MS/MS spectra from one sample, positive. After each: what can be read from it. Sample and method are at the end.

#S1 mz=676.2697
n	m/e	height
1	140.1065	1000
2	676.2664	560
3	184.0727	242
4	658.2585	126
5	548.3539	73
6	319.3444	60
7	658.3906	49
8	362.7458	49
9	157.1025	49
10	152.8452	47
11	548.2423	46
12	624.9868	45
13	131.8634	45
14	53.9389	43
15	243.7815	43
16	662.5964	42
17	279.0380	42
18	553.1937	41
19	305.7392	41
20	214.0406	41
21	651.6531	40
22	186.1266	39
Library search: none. Candidate ion formulas, none certain: C32H42N3O13+, score 0.14. Small ions: 140.1065 C8H14NO+. It comes off at 337 s.

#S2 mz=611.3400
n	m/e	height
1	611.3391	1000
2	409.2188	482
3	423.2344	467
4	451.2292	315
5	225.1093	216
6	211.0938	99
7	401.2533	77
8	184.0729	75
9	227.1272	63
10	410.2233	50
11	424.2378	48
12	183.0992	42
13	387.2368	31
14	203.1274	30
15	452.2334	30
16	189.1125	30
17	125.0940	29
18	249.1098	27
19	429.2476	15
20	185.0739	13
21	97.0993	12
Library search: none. No formula scored well. It comes off at 545 s.

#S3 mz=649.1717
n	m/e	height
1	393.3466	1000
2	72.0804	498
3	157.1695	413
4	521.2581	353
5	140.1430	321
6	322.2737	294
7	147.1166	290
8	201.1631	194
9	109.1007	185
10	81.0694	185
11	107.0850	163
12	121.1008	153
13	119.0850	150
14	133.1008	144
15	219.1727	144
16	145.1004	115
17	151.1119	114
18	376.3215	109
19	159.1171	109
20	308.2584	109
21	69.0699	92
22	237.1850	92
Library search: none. No formula scored well. Small ions: 157.1695 C9H21N2+, 147.1166 C11H15+, 145.1004 C11H13+, 140.1430 C9H18N+, 133.1008 C10H13+, 121.1008 C9H13+, 119.0850 C9H11+, 109.1007 C8H13+, 107.0850 C8H11+, 81.0694 C6H9+, 72.0804 C4H10N+, 69.0699 C5H9+. It comes off at 337 s.

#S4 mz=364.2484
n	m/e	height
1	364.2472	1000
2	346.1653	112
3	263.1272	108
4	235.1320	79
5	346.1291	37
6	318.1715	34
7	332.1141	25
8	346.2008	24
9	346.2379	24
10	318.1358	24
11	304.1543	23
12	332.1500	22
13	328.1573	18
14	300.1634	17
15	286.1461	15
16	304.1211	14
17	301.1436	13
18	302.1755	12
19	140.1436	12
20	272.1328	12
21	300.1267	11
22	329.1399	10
Best ion formula, uncertain: C21H34NO4+. It comes off at 312 s.

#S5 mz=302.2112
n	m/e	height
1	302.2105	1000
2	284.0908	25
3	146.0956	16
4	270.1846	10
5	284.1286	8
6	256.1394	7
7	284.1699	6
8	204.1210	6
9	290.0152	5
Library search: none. No formula scored well. Mass differences fit CH4O to 270.1846. Small ions: 146.0956 C10H12N+. It comes off at 332 s.

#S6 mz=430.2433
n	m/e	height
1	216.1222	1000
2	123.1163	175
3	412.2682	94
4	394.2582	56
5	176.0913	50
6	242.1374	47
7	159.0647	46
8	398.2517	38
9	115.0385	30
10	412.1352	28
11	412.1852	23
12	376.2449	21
Likely COC(=O)CCC(=O)OCCN1C(C)(C)CC(OC(=O)CCC(=O)OC)CC1(C)C (C21H35NO8, [M+H]+). Confidence 0.74. It comes off at 254 s.
Candidates for C21H35NO8 [M+H]+, with the chance of each: COC(=O)CCC(=O)OCCN1C(C)(C)CC(OC(=O)CCC(=O)OC)CC1(C)C (0.74) | something else (0.26)
Annotated peaks: m/z 242.1374 C12H20NO4+ | m/z 216.1222 C10H18NO4+ | m/z 176.0913 C7H14NO4+ | m/z 159.0647 C7H11O4+ (piece *CCOC(=O)CCC(=O)OC) | m/z 123.1163 C9H15+

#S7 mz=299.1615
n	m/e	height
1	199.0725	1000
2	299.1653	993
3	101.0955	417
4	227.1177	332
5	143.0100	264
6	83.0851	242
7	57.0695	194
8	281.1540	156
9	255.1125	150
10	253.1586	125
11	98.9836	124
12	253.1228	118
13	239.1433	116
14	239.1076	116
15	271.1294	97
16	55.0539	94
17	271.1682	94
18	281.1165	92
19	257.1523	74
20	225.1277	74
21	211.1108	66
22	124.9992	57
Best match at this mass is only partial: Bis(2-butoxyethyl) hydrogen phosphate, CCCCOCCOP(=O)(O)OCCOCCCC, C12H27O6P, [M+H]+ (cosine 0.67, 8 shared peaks). Candidate ion formulas, none certain: C12H28O6P+, score 0.73. Top candidate: [M+H]+ of C12H27O6P. If C12H28O6P+: fragments: 271.1294 C10H24O6P+, 199.0725 C6H16O5P+, 143.0100 C2H8O5P+, 124.9992 C2H6O4P+, 101.0955 C6H13O+, 98.9836 H4O4P+, 83.0851 C6H11+, 57.0695 C4H9+, 55.0539 C4H7+. It comes off at 343 s.

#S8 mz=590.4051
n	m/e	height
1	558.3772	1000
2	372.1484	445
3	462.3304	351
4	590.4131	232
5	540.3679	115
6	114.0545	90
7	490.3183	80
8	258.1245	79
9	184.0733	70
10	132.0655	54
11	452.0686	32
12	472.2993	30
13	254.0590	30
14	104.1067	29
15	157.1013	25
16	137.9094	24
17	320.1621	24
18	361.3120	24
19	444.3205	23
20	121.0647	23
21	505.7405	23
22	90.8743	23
Ion C34H56NO7+, likely [M+H]+ of C34H55NO7; structure open. Confidence 0.83. It comes off at 455 s.
Annotated peaks: m/z 558.3772 C33H52NO6+ (CH4O lost) | m/z 540.3679 C33H50NO5+ (CH6O2 lost) | m/z 132.0655 C5H10NO3+ | m/z 114.0545 C5H8NO2+

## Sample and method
Source given for the study: environmental samples
MS platform: LTQ Orbitrap Elite
This injection: material: seawater or river water; extract: PPL solid-phase extraction; setting: surf zone; method: LC-MS/MS positive mode, LTQ Orbitrap Elite; site: Imperial Beach; latitude and longitude as deposited: 32.58 N, 117.13 W
Title: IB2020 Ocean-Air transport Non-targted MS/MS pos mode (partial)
